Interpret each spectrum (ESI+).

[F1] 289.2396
[135.1173,100.00] C10H15+
[95.0865,97.71] C7H11+
[81.0695,89.75] C6H9+
[217.1956,81.35] C16H25+
[235.2096,80.08]
[109.1015,46.29] C8H13+
[133.1009,45.61] C10H13+
[79.0544,37.77] C6H7+
[119.0851,32.93] C9H11+
[149.1343,31.42] C11H17+
[161.1320,31.10]
[93.0698,29.76] C7H9+
[253.2135,29.27] C16H29O2+
[99.0819,27.93] C6H11O+
[83.0862,25.73] C6H11+
[123.1189,23.41]
[121.0997,23.24] C9H13+
[105.0698,22.05] C8H9+
[175.1459,21.13]
[107.0857,20.61] C8H11+
[137.1351,18.46]
[228.0284,18.36]
[83.0500,17.93] C5H7O+
[171.1409,16.19]
[147.1143,15.97]
[165.1308,15.65]
[193.1957,15.41] C14H25+
[105.0454,14.56]
-> Likely formula C16H32O4 ([M+H]+, ion C16H33O4+). Observed at 2.9 min.
Ranked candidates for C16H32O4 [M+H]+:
6% 9,16-dihydroxy-palmitic acid, O=C(O)CCCCCCCC(O)CCCCCCCO
5% 10,16-dihydroxyhexadecanoic acid, O=C(O)CCCCCCCCC(O)CCCCCCO
4% 8,16-dihydroxyhexadecanoic acid, O=C(O)CCCCCCC(O)CCCCCCCCO
85% none of these

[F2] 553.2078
[193.0486,100.00] C10H9O4+
[277.1109,58.11]
[133.0302,22.57] C8H5O2+
[194.0540,11.88]
[259.0956,11.44] C15H15O4+
[535.1987,8.67] C30H31O9+
[278.1127,8.04]
[217.0521,7.88] C12H9O4+
[231.1020,6.81] C14H15O3+
[178.0267,4.39]
[177.0571,3.90]
[149.0634,3.55]
[146.0348,3.23]
[163.0394,3.10]
[246.9954,2.98]
[227.0677,2.84]
[234.1216,2.55]
[553.2119,2.44] precursor
[232.8255,2.40]
[331.8908,2.39]
[189.0556,2.33]
[149.0061,2.30]
[363.1514,2.19]
[219.0685,2.14]
[200.0782,2.13]
[163.0720,2.04]
-> Best ion formula, uncertain: C30H33O10+. This ion alone may not settle the call. Observed at 3.5 min.

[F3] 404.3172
[120.0811,100.00] C8H10N+
[167.0885,17.71]
[109.0961,12.96]
[121.0865,12.63]
[166.0843,11.06] C9H12NO2+
[147.0817,9.96] C10H11O+
[103.0526,9.75] C8H7+
[177.0588,8.09]
[243.2046,7.04]
[330.1895,5.59]
[111.0798,5.41] C7H11O+
[166.0679,5.20]
[206.0965,5.02]
[404.3126,4.64] precursor
[95.0845,4.61] C7H11+
[272.1045,4.49]
[387.2143,4.49]
[250.2268,4.43]
[105.0343,4.16] C7H5O+
[154.9235,3.54]
[104.0562,2.82]
-> Likely Phe-C16:0, CCCCCCCCCCCCCCCC(=O)NC(Cc1ccccc1)C(=O)O or a close isomer (C25H41NO3, [M+H]+). Observed at 4.7 min.
Ranked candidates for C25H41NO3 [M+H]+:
76% Phe-C16:0, CCCCCCCCCCCCCCCC(=O)NC(Cc1ccccc1)C(=O)O
24% none of these

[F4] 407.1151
[407.1157,100.00] precursor
[377.0675,18.32] C21H13O7+
[392.0906,9.45]
[349.0726,7.34] C20H13O6+
[348.0681,5.96]
[321.0779,5.00] C19H13O5+
[149.0599,4.15] C9H9O2+
[205.0481,3.84] C11H9O4+
[207.0636,3.62] C11H11O4+
[378.0707,3.43]
[363.0941,3.26]
[350.0837,2.82]
[292.0708,2.77]
[364.0951,2.67]
[163.0394,2.54] C9H7O3+
[320.0788,2.44]
[319.0623,2.20] C19H11O5+
[365.1039,2.10] C21H17O6+
[389.1033,1.89] C23H17O6+
[377.0272,1.83]
[379.1219,1.79] C22H19O6+
[335.0936,1.76] C20H15O5+
[333.0713,1.69]
[177.0538,1.64] C10H9O3+
[191.0766,1.59]
[293.0801,1.56] C18H13O4+
[393.0958,1.46]
[376.0590,1.36]
-> Best ion formula, uncertain: C23H19O7+. This ion alone may not settle the call. Observed at 3.1 min.

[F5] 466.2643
[81.0694,100.00] C6H9+
[115.0401,58.01] C5H7O3+
[85.0277,52.10] C4H5O2+
[97.0273,42.09] C5H5O2+
[167.0338,38.13] C8H7O4+
[303.0885,28.17]
[259.0845,26.88]
[221.1163,21.22] C13H17O3+
[125.0226,19.86] C6H5O3+
[95.0837,17.27] C7H11+
[113.0573,17.07]
[190.0529,16.56]
[163.0612,16.27] C6H11O5+
[193.0455,15.99]
[87.0420,14.77]
[93.0690,14.70] C7H9+
[199.0960,14.55] C10H15O4+
[187.0988,13.62]
[137.9693,13.20]
[223.0526,12.68]
[304.0831,12.68]
[133.0605,12.40]
[186.1544,10.03]
[75.1096,9.53]
[163.0406,9.32] C9H7O3+
[168.0329,7.81]
[303.0064,7.39]
[206.9771,7.03] C5H3O9+
-> Likely formula C21H36O10 ([M+NH4]+, ion C21H40NO10+). Observed at 2.6 min.

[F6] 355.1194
[355.1181,100.00] precursor
[283.0580,72.46] C16H11O5+
[337.1083,47.61] C20H17O5+
[193.0492,40.75] C10H9O4+
[338.1102,24.84]
[284.0657,14.47]
[319.0835,13.22]
[137.0612,12.49] C8H9O2+
[337.0789,11.63]
[166.0257,9.54]
[155.0871,9.47] C12H11+
[271.0632,9.16] C15H11O5+
[282.7101,8.67]
[122.0385,8.37]
[218.0879,7.80]
[223.0842,7.68]
[131.0932,7.20]
[183.0121,6.77]
[143.0443,6.48]
[194.0509,6.32]
[163.0400,6.17] C9H7O3+
[218.1175,6.17]
[294.0930,5.98]
[119.0493,5.76] C8H7O+
[175.0654,5.64]
[258.0595,5.64]
[266.0589,5.45]
[275.0187,5.34]
-> Best ion formula, uncertain: C20H19O6+. Observed at 3.0 min.
Ranked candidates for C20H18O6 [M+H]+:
15% Gancaonin C, CC(=CCc1c(O)cc(O)c2c(=O)c(-c3ccc(O)cc3)coc12)CO
3% CC1(C)Oc2c(c(O)cc3occ(-c4ccc(O)cc4)c(=O)c23)CC1O
82% none of these

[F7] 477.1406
[315.0887,100.00] C17H15O6+
[300.0642,26.37]
[316.0909,13.64]
[301.0660,4.03]
-> Likely cirsimarin, COc1cc2oc(-c3ccc(OC4OC(CO)C(O)C(O)C4O)cc3)cc(=O)c2c(O)c1OC or a close isomer (C23H24O11, [M+H]+). Observed at 2.0 min.

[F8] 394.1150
[327.0522,100.00] C17H11O7+
[301.0712,71.88] C16H13O6+
[273.0767,59.18] C15H13O5+
[345.0626,47.78] C17H13O8+
[230.0616,24.79]
[258.0528,23.11]
[269.0464,19.58] C15H9O5+
[256.0375,16.74]
[284.0387,16.66] C11H10NO8+
[243.0640,15.94] C14H11O4+
[377.0869,11.99] C18H17O9+
[237.0399,9.30] C11H9O6+
[333.0940,9.27] C17H17O7+
[216.0404,9.12]
[241.0516,9.09] C14H9O4+
[198.0296,9.03]
[299.0539,8.62] C16H11O6+
[217.0868,8.11] C13H13O3+
[365.0737,8.05]
[242.0508,7.57] C6H12NO9+
[215.0714,7.39] C13H11O3+
[328.0512,7.17]
[271.0679,7.04]
[231.0723,6.95]
[283.0584,6.95] C16H11O5+
[214.0600,6.91]
[179.0333,6.44] C9H7O4+
[285.0337,6.41]
-> Best ion formula, uncertain: C18H20NO9+. Observed at 3.1 min.

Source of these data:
Acquired on: Maxis II HD Bruker q-TOF
Preparation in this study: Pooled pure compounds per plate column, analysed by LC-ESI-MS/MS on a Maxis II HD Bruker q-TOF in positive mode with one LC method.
This injection: run type: standard; material: 5,7-dihydroxy-2-(4-hydroxyphenyl)chromen-4-one
Project: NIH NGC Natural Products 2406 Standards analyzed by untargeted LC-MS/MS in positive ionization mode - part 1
